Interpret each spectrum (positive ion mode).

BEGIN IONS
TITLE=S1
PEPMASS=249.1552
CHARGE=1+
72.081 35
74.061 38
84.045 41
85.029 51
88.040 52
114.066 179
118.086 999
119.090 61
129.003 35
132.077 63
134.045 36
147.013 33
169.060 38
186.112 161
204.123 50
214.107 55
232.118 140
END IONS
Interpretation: Ion formula probably C9H21N4O4+. Another ion of the same compound would help confirm this. (p = 0.70). Retention 0.3 min.
Peak formulas, by exact mass: 84.045 C4H6NO+ | 85.029 C4H5O2+ | 88.040 C3H6NO2+ | 114.066 C4H8N3O+ | 118.086 C5H12NO2+ | 132.077 C4H10N3O2+

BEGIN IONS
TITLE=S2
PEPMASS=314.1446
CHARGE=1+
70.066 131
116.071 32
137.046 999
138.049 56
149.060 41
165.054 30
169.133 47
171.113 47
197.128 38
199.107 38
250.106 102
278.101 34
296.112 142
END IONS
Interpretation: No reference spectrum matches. Formula candidates: C12H20N5O5+, score 0.26. Low-mass fragments fit 137.046 C5H5N4O+. Retention 0.4 min.

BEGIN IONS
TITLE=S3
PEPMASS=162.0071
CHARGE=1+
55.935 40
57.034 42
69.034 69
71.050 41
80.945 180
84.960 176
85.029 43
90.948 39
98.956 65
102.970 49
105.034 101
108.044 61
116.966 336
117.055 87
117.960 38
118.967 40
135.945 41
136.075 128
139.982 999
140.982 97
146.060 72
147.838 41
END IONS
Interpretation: Likely inorganic or metal-containing ion. (p = 0.80). Retention 0.9 min.

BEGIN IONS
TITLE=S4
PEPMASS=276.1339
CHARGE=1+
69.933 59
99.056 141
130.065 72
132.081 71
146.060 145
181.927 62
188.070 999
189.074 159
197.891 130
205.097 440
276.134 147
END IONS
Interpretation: Likely Alanyl-tryptophan, CC(N)C(=O)NC(Cc1c[nH]c2ccccc12)C(=O)O or a close isomer (C14H17N3O3, [M+H]+). Likely class: Carboxylic acids and derivatives. (p = 0.72). Retention 1.9 min.
Peak formulas, by exact mass: 99.056 C4H7N2O+ | 130.065 C9H8N+ | 132.081 C9H10N+ | 146.060 C9H8NO+ | 188.070 C11H10NO2+ loss of C3H8N2O | 205.097 C11H13N2O2+ loss of C3H5NO | 276.134 C14H18N3O3+ precursor
Ranked candidates for C14H17N3O3 [M+H]+: 0.72 Alanyl-tryptophan, CC(N)C(=O)NC(Cc1c[nH]c2ccccc12)C(=O)O | 0.28 other

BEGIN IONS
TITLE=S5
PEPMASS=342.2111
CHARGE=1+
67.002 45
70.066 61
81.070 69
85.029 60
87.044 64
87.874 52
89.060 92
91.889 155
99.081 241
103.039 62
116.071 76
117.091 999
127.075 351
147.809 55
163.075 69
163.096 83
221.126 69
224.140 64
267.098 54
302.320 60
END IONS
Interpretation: Likely formula C14H28O8 ([M+NH4]+, ion C14H32NO8+). (p = 0.83). Retention 2.0 min.
Peak formulas, by exact mass: 67.002 H3O4+ | 81.070 C6H9+ | 85.029 C4H5O2+ | 87.044 C4H7O2+ | 89.060 C4H9O2+ | 99.081 C6H11O+ | 103.039 C4H7O3+ | 117.091 C6H13O2+ | 127.075 C7H11O2+ | 163.075 C10H11O2+ | 163.096 C7H15O4+

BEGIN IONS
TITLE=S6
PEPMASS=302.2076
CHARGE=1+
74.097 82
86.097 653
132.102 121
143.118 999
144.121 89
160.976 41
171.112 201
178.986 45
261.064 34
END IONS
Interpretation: Likely formula C14H27N3O4 ([M+H]+, ion C14H28N3O4+). (p = 0.87). Retention 2.6 min.
Peak formulas, by exact mass: 74.097 C4H12N+ | 86.097 C5H12N+ | 132.102 C6H14NO2+ | 143.118 C7H15N2O+ | 171.112 C8H15N2O2+

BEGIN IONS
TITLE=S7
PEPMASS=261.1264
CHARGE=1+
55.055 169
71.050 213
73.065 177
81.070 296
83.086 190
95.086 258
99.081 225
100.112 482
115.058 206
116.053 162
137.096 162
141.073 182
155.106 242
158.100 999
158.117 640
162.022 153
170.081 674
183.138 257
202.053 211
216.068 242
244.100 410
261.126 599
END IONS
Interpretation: Likely formula C11H20N2O3S ([M+H]+, ion C11H21N2O3S+). Likely class: Carboxylic acids and derivatives. (p = 0.79). Retention 3.0 min.
Peak formulas, by exact mass: 55.055 C4H7+ | 71.050 C4H7O+ | 73.065 C4H9O+ | 81.070 C6H9+ | 83.086 C6H11+ | 95.086 C7H11+ | 99.081 C6H11O+ | 100.112 C6H14N+ | 115.058 C6H11S+ | 116.053 C5H10NS+ | 137.096 C9H13O+ | 141.073 C8H13S+ | 155.106 C9H15O2+ | 158.100 C8H16NS+ | 158.117 C8H16NO2+ | 162.022 C5H8NO3S+ loss of C6H13N | 170.081 C8H12NO3+ loss of C3H9NS | 183.138 C11H19O2+ loss of H2N2OS | 202.053 C8H12NO3S+ loss of C3H9N | 216.068 C9H14NO3S+ loss of C2H7N | 244.100 C11H18NO3S+ loss of NH3 | 261.126 C11H21N2O3S+ precursor
Ranked candidates for C11H20N2O3S [M+H]+: 0.48 2-[(2-pentyl-1,3-thiazolidine-4-carbonyl)amino]acetic acid, CCCCCC1NC(C(=O)NCC(=O)O)CS1 | 0.52 other

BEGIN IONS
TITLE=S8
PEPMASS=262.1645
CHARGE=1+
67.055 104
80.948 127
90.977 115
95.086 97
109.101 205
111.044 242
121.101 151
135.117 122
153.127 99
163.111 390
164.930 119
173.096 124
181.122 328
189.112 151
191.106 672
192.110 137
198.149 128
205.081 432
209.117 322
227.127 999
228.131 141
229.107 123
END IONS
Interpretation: Tentatively 4-Oxododecanedioic acid, O=C(O)CCCCCCCC(=O)CCC(=O)O or a related isomer (C12H20O5, [M+NH4]+). (p = 0.69). Retention 3.3 min.
Peak formulas, by exact mass: 67.055 C5H7+ | 95.086 C7H11+ | 109.101 C8H13+ | 111.044 C6H7O2+ | 121.101 C9H13+ | 135.117 C10H15+ | 153.127 C10H17O+ | 163.111 C11H15O+ loss of CH9NO4 | 173.096 C12H13O+ loss of H11NO4 | 181.122 C11H17O2+ loss of CH7NO3 | 189.112 C9H17O4+ loss of C3H7NO | 191.106 C12H15O2+ loss of H9NO3 | 198.149 C11H20NO2+ loss of CH2O2 + H2O | 209.117 C12H17O3+ loss of 2 H2O + NH3 | 227.127 C12H19O4+ loss of H2O + NH3
Ranked candidates for C12H20O5 [M+NH4]+: 0.26 4-Oxododecanedioic acid, O=C(O)CCCCCCCC(=O)CCC(=O)O | 0.74 other

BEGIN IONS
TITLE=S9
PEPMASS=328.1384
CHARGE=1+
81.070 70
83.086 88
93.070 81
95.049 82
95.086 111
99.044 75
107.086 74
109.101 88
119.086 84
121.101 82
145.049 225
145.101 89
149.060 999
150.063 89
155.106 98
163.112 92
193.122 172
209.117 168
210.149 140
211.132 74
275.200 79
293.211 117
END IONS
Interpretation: Ion formula probably C15H22NO7+. (p = 0.70). Retention 3.7 min.
Peak formulas, by exact mass: 81.070 C6H9+ | 83.086 C6H11+ | 93.070 C7H9+ | 95.049 C6H7O+ | 95.086 C7H11+ | 99.044 C5H7O2+ | 107.086 C8H11+ | 109.101 C8H13+ | 119.086 C9H11+ | 121.101 C9H13+ | 145.049 C6H9O4+ | 145.101 C11H13+ | 149.060 C9H9O2+ | 155.106 C9H15O2+ | 163.112 C11H15O+ | 193.122 C12H17O2+ | 209.117 C12H17O3+ | 210.149 C12H20NO2+ | 211.132 C12H19O3+

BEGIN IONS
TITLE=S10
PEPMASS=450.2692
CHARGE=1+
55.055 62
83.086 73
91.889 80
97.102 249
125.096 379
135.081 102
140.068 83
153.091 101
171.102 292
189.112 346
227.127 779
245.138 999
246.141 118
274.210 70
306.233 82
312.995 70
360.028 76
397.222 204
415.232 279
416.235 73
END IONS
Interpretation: Ion formula probably C21H40NO9+. Retention 4.0 min.
Peak formulas, by exact mass: 55.055 C4H7+ | 83.086 C6H11+ | 97.102 C7H13+ | 125.096 C8H13O+ | 135.081 C9H11O+ | 153.091 C9H13O2+ | 171.102 C9H15O3+ | 189.112 C9H17O4+ | 227.127 C12H19O4+ | 245.138 C12H21O5+ | 397.222 C21H33O7+ loss of 2 H2O + NH3 | 415.232 C21H35O8+ loss of H2O + NH3

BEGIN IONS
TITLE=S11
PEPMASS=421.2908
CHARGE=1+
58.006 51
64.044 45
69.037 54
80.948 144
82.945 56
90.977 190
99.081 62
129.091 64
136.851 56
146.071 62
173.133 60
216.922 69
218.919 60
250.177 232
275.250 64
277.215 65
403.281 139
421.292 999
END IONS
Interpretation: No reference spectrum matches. Formula: undetermined. Losses from the precursor: H2O to 403.281. Low-mass fragments fit 129.091 C7H13O2+, 99.081 C6H11O+. Retention 4.1 min.

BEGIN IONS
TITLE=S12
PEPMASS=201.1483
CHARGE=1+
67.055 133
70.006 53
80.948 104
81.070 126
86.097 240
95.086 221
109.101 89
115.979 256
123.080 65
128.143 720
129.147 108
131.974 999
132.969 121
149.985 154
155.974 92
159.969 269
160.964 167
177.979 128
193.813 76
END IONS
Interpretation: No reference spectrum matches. Formula: undetermined. Low-mass fragments fit 128.143 C8H18N+, 109.101 C8H13+, 95.086 C7H11+, 81.070 C6H9+. Retention 4.5 min.

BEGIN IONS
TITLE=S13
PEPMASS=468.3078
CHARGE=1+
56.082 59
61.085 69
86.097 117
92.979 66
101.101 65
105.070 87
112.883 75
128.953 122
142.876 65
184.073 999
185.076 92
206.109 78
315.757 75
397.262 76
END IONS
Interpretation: Composition C22H47NO7P+; not identified further. A better scan would help confirm this. (p = 0.90). Retention 4.7 min.
Peak formulas, by exact mass: 86.097 C5H12N+ | 105.070 C8H9+ | 184.073 C5H15NO4P+

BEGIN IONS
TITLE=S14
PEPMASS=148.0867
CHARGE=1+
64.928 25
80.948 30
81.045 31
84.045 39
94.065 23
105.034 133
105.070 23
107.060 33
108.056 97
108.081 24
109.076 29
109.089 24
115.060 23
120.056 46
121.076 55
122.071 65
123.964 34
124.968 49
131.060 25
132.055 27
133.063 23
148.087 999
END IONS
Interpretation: Likely formula C8H9N3 ([M+H]+, ion C8H10N3+). Retention 5.9 min.

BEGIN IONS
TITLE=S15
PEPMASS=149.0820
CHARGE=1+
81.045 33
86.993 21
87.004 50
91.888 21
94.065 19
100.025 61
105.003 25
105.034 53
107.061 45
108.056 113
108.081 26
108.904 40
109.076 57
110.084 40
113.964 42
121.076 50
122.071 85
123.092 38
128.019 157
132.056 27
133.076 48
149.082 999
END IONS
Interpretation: Ion formula probably C7H9N4+. Retention 6.3 min.

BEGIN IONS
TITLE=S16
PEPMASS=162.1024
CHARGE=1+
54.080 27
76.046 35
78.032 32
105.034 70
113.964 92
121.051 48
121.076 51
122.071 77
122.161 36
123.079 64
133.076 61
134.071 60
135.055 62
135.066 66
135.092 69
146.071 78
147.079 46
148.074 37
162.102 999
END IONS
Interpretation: Ion formula probably C9H12N3+. The call may need more than this one scan. (p = 0.83). Retention 6.3 min.
Peak formulas, by exact mass: 121.076 C7H9N2+ loss of C2H3N | 122.071 C6H8N3+ loss of C3H4 | 123.079 C6H9N3+• | 133.076 C8H9N2+ loss of CH3N | 134.071 C7H8N3+ loss of C2H4 | 135.092 C8H11N2+ loss of HCN | 146.071 C8H8N3+ loss of CH4 | 147.079 C8H9N3+• | 162.102 C9H12N3+ precursor

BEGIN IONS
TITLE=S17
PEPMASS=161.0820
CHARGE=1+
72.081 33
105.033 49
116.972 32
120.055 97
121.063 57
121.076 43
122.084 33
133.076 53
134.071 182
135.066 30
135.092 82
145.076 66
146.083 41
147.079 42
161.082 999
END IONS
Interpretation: Composition C8H9N4+; not identified further. Retention 6.4 min.

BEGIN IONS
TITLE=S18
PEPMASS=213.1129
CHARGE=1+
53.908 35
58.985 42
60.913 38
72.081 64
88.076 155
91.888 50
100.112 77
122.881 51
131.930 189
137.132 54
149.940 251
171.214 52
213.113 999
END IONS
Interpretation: Ion formula probably C12H13N4+. Another ion of the same compound would help confirm this. Retention 6.5 min.

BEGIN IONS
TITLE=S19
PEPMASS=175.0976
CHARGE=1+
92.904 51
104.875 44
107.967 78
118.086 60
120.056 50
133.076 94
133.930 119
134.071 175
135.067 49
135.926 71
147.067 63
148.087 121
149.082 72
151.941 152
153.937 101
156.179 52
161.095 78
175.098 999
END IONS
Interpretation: Ion formula probably C9H11N4+. Retention 6.5 min.

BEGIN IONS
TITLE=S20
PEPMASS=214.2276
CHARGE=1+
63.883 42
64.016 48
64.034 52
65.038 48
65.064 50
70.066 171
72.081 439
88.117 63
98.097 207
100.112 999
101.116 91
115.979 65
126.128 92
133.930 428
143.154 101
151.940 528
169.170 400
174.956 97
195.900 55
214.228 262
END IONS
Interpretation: Ion formula probably C12H28N3+. (p = 0.51). Retention 8.3 min.
Peak formulas, by exact mass: 65.038 C5H5+ | 70.066 C4H8N+ | 72.081 C4H10N+ | 98.097 C6H12N+ | 100.112 C6H14N+ | 126.128 C8H16N+ loss of C4H12N2 | 143.154 C8H19N2+ loss of C4H9N | 169.170 C10H21N2+ loss of C2H7N | 214.228 C12H28N3+ precursor

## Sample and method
Organism: Homo sapiens
Instrument: Q Exactive
Study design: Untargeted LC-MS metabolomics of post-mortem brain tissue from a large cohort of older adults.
Run details: material: brain tissue
Project: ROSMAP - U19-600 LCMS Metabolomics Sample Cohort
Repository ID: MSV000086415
